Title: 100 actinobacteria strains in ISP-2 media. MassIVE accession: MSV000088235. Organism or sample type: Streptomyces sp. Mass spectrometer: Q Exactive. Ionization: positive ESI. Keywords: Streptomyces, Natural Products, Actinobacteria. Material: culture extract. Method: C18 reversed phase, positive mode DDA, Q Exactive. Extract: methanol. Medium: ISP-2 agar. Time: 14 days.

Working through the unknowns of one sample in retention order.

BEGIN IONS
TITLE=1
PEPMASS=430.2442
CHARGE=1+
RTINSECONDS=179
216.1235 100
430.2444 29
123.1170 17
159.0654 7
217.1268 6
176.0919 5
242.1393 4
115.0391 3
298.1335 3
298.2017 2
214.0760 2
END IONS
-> [M+H]+ of C21H35NO8, probably COC(=O)CCC(=O)OCCN1C(C)(C)CC(OC(=O)CCC(=O)OC)CC1(C)C. Class: Carboxylic acids and derivatives.
Candidates for C21H35NO8 [M+H]+, with the chance of each: COC(=O)CCC(=O)OCCN1C(C)(C)CC(OC(=O)CCC(=O)OC)CC1(C)C, p=77% | other, p=23%
Peaks: 430.2444 = C21H36NO8+ precursor | 216.1235 = C10H18NO4+ | 176.0919 = C7H14NO4+ | 159.0654 = C7H11O4+ | 123.1170 = C9H15+

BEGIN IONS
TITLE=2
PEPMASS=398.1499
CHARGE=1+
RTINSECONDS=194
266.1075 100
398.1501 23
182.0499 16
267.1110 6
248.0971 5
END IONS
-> [M+H]+ of C16H23N5O5S, probably 2-Methylthioribosyl-trans-zeatin, CSc1nc(NCC=C(C)CO)c2ncn(C3OC(CO)C(O)C3O)c2n1.
Candidates for C16H23N5O5S [M+H]+, with the chance of each: 2-Methylthioribosyl-trans-zeatin, CSc1nc(NCC=C(C)CO)c2ncn(C3OC(CO)C(O)C3O)c2n1, p=71% | other, p=29%
Peaks: 398.1501 = C16H24N5O5S+ precursor | 266.1075 = C11H16N5OS+ (loss of C5H8O4) | 248.0971 = C11H14N5S+ (loss of C5H10O5) | 182.0499 = C6H8N5S+

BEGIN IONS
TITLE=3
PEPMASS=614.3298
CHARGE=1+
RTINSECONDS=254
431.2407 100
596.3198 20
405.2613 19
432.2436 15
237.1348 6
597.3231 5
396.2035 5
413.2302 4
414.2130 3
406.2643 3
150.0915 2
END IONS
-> Ion formula probably C30H44N7O7+.
Peaks: 596.3198 = C30H42N7O6+ (loss of H2O) | 237.1348 = C11H17N4O2+

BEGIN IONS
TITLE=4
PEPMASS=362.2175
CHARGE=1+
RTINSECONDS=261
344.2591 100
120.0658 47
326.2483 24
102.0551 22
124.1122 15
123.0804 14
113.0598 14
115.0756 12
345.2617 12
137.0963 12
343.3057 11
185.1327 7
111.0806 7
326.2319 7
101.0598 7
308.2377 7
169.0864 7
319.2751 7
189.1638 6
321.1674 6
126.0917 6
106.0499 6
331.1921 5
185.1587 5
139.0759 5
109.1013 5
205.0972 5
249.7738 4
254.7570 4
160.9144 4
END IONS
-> Small ions: 137.0963 C9H13O+, 126.0917 C7H12NO+, 124.1122 C8H14N+, 120.0658 C4H10NO3+, 115.0756 C6H11O2+, 113.0598 C6H9O2+, 111.0806 C7H11O+, 106.0499 C3H8NO3+, 102.0551 C4H8NO2+, 101.0598 C5H9O2+.

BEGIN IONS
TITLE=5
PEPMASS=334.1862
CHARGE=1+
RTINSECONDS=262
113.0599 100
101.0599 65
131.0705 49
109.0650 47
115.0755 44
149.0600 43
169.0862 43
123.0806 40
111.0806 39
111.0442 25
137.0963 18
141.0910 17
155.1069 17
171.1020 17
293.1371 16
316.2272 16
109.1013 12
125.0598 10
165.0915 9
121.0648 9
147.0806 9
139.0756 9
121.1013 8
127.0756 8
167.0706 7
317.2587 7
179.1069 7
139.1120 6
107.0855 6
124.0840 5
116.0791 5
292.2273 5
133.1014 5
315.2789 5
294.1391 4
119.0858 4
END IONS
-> Ion C15H28NO7+, likely [M+NH4]+ of C15H24O7; structure open.
Peaks: 179.1069 = C11H15O2+ (loss of C4H13NO5) | 171.1020 = C9H15O3+ (loss of C6H13NO4) | 169.0862 = C9H13O3+ (loss of C6H15NO4) | 167.0706 = C9H11O3+ (loss of C6H17NO4) | 165.0915 = C10H13O2+ (loss of C5H15NO5) | 155.1069 = C9H15O2+ (loss of C6H13NO5) | 149.0600 = C9H9O2+ (loss of C6H19NO5) | 147.0806 = C10H11O+ (loss of C5H17NO6) | 141.0910 = C8H13O2+ (loss of C7H15NO5) | 139.1120 = C9H15O+ (loss of C6H13NO6) | 139.0756 = C8H11O2+ (loss of C7H17NO5) | 137.0963 = C9H13O+ (loss of C6H15NO6) | 133.1014 = C10H13+ | 131.0705 = C6H11O3+ | 127.0756 = C7H11O2+ | 125.0598 = C7H9O2+ | 123.0806 = C8H11O+ | 121.1013 = C9H13+ | 121.0648 = C8H9O+ | 119.0858 = C9H11+ | 115.0755 = C6H11O2+ | 113.0599 = C6H9O2+ | 111.0806 = C7H11O+ | 111.0442 = C6H7O2+ | 109.1013 = C8H13+ | 109.0650 = C7H9O+ | 107.0855 = C8H11+ | 101.0599 = C5H9O2+

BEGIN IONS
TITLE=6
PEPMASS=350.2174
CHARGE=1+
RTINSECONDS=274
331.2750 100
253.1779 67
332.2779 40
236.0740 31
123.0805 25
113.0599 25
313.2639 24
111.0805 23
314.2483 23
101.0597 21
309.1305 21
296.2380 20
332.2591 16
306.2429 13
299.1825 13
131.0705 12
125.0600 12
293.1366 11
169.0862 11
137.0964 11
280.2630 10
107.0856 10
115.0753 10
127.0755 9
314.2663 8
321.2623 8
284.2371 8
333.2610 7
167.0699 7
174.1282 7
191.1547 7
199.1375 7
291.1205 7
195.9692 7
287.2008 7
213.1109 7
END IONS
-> Small ions: 137.0964 C9H13O+, 131.0705 C6H11O3+, 127.0755 C7H11O2+, 125.0600 C7H9O2+, 123.0805 C8H11O+, 113.0599 C6H9O2+, 111.0805 C7H11O+, 107.0856 C8H11+, 101.0597 C5H9O2+.

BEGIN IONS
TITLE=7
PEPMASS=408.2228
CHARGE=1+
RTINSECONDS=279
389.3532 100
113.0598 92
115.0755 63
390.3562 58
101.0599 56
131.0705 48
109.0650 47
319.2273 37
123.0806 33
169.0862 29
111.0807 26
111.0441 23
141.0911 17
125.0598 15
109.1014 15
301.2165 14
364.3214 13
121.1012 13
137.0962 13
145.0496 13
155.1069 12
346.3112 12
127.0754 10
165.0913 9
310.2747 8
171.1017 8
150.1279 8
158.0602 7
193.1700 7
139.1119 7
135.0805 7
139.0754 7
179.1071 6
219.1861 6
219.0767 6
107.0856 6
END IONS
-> Ion C18H34NO9+, likely [M+NH4]+ of C18H30O9; structure open.
Peaks: 179.1071 = C11H15O2+ | 171.1017 = C9H15O3+ | 169.0862 = C9H13O3+ | 165.0913 = C10H13O2+ | 158.0602 = C10H8NO+ | 155.1069 = C9H15O2+ | 150.1279 = C10H16N+ | 145.0496 = C6H9O4+ | 141.0911 = C8H13O2+ | 139.1119 = C9H15O+ | 139.0754 = C8H11O2+ | 137.0962 = C9H13O+ | 135.0805 = C9H11O+ | 131.0705 = C6H11O3+ | 127.0754 = C7H11O2+ | 125.0598 = C7H9O2+ | 123.0806 = C8H11O+ | 121.1012 = C9H13+ | 115.0755 = C6H11O2+ | 113.0598 = C6H9O2+ | 111.0807 = C7H11O+ | 111.0441 = C6H7O2+ | 109.1014 = C8H13+ | 109.0650 = C7H9O+ | 107.0856 = C8H11+ | 101.0599 = C5H9O2+

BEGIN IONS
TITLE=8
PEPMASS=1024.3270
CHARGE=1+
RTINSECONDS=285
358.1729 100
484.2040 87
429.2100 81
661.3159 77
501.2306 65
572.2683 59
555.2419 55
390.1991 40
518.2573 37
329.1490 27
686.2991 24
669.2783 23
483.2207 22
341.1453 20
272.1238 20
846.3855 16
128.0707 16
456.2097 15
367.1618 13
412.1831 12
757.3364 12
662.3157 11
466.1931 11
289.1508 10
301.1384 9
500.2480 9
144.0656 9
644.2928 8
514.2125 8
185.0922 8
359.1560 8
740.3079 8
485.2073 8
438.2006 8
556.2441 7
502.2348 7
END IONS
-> Small ions: 144.0656 C6H10NO3+, 128.0707 C6H10NO2+.

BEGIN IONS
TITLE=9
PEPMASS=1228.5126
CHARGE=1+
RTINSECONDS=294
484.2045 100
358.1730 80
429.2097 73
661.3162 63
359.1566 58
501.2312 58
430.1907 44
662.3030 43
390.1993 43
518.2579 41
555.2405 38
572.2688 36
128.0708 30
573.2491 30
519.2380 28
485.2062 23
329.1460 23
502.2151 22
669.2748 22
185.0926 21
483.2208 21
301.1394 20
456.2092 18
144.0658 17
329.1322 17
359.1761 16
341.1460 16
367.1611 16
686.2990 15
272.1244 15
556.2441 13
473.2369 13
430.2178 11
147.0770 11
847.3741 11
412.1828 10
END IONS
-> Small ions: 144.0658 C6H10NO3+, 128.0708 C6H10NO2+.

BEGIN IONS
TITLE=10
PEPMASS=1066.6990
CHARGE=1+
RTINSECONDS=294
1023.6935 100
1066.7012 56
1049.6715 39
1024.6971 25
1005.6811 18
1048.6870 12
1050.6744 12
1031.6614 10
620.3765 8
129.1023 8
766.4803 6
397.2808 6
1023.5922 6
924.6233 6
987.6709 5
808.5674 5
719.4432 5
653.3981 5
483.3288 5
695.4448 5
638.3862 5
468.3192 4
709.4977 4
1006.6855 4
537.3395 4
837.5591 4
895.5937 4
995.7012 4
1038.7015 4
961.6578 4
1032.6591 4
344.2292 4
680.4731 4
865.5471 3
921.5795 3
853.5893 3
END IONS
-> Ion C50H92N13O12+, likely [M+H]+ of C50H91N13O12; structure open.
Peaks: 1066.7012 = C50H92N13O12+ precursor | 1049.6715 = C50H89N12O12+ (loss of NH3) | 1048.6870 = C50H90N13O11+ (loss of H2O) | 1031.6614 = C50H87N12O11+ (loss of H2O + NH3) | 1023.6935 = C49H91N12O11+ (loss of HNCO) | 1005.6811 = C49H89N12O10+ (loss of CH3NO2) | 987.6709 = C49H87N12O9+ (loss of CH5NO3) | 129.1023 = C6H13N2O+

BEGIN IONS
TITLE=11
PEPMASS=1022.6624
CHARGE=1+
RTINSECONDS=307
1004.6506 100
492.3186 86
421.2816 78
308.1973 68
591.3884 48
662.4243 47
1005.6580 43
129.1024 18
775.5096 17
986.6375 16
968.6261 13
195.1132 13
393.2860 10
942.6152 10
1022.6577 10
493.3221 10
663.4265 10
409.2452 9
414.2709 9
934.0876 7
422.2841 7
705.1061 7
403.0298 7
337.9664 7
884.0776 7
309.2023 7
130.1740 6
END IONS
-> Ion formula probably C54H88N9O10+. This ion alone may not settle the call.
Peaks: 1022.6577 = C54H88N9O10+ precursor | 1005.6580 = C54H87N9O9+• | 1004.6506 = C54H86N9O9+ (loss of H2O) | 968.6261 = C51H84N8O10+• | 942.6152 = C52H80N9O7+ (loss of C2H8O3) | 308.1973 = C16H26N3O3+ | 195.1132 = C10H15N2O2+ | 129.1024 = C6H13N2O+

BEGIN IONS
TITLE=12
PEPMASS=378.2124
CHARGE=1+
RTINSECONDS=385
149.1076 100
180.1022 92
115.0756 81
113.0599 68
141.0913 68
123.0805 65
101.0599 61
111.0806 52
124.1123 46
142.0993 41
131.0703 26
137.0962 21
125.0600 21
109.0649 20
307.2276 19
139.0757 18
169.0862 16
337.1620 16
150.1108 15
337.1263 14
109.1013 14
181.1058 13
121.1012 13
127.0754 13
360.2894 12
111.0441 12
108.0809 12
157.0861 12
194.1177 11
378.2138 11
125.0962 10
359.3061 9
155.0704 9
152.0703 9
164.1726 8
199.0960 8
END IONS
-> Ion formula probably C17H32NO8+.
Peaks: 378.2138 = C17H32NO8+ precursor | 199.0960 = C10H15O4+ (loss of C7H17NO4) | 194.1177 = C11H16NO2+ (loss of C6H16O6) | 180.1022 = C10H14NO2+ (loss of C7H18O6) | 169.0862 = C9H13O3+ | 157.0861 = C8H13O3+ | 155.0704 = C8H11O3+ | 152.0703 = C8H10NO2+ | 141.0913 = C8H13O2+ | 139.0757 = C8H11O2+ | 137.0962 = C9H13O+ | 131.0703 = C6H11O3+ | 127.0754 = C7H11O2+ | 125.0962 = C8H13O+ | 125.0600 = C7H9O2+ | 123.0805 = C8H11O+ | 121.1012 = C9H13+ | 115.0756 = C6H11O2+ | 113.0599 = C6H9O2+ | 111.0806 = C7H11O+ | 111.0441 = C6H7O2+ | 109.1013 = C8H13+ | 109.0649 = C7H9O+ | 101.0599 = C5H9O2+

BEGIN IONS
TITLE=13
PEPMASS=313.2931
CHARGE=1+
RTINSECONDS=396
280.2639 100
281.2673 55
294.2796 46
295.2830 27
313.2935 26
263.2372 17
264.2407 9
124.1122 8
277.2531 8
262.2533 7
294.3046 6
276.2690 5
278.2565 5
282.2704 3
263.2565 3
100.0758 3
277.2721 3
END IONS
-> Neutral losses: H2O to 295.2830, CH4O to 281.2673.

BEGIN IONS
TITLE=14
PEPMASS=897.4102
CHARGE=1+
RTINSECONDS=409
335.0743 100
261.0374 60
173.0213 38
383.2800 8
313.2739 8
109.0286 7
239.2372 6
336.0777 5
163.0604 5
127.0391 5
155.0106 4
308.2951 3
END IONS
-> Ion formula probably C37H70O22P+.
Candidates for C37H69O22P [M+H]+, with the chance of each: LPIM2(16:0/0:0), CCCCCCCCCCCCCCCC(=O)OCC(O)COP(=O)(O)OC1C(OC2OC(CO)C(O)C(O)C2O)C(O)C(O)C(O)C1OC1OC(CO)C(O)C(O)C1O, p=37% | other, p=63%
Peaks: 383.2800 = C22H39O5+ | 313.2739 = C19H37O3+ | 261.0374 = C6H14O9P+ | 239.2372 = C16H31O+ | 173.0213 = C3H10O6P+ | 163.0604 = C6H11O5+ | 127.0391 = C6H7O3+ | 109.0286 = C6H5O2+

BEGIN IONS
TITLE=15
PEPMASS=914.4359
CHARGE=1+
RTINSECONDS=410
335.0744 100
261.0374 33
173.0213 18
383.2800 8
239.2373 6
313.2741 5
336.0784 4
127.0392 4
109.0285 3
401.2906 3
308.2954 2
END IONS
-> Ion formula probably C37H73NO22P+.
Candidates for C37H69O22P [M+NH4]+, with the chance of each: LPIM2(16:0/0:0), CCCCCCCCCCCCCCCC(=O)OCC(O)COP(=O)(O)OC1C(OC2OC(CO)C(O)C(O)C2O)C(O)C(O)C(O)C1OC1OC(CO)C(O)C(O)C1O, p=19% | other, p=81%
Peaks: 383.2800 = C22H39O5+ | 313.2741 = C19H37O3+ | 261.0374 = C6H14O9P+ | 239.2373 = C16H31O+ | 173.0213 = C3H10O6P+

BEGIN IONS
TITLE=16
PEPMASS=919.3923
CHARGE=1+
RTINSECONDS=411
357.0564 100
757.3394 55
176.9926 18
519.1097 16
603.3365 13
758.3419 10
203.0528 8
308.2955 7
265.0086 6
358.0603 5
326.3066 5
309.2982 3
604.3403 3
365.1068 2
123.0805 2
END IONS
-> Ion formula probably C37H69NaO22P+.
Candidates for C37H69O22P [M+Na]+, with the chance of each: LPIM2(16:0/0:0), CCCCCCCCCCCCCCCC(=O)OCC(O)COP(=O)(O)OC1C(OC2OC(CO)C(O)C(O)C2O)C(O)C(O)C(O)C1OC1OC(CO)C(O)C(O)C1O, p=25% | other, p=75%
Peaks: 757.3394 = C31H59NaO17P+ (loss of C6H10O5) | 265.0086 = C6H11NaO8P+ | 203.0528 = C6H12NaO6+ | 176.9926 = C3H7NaO5P+
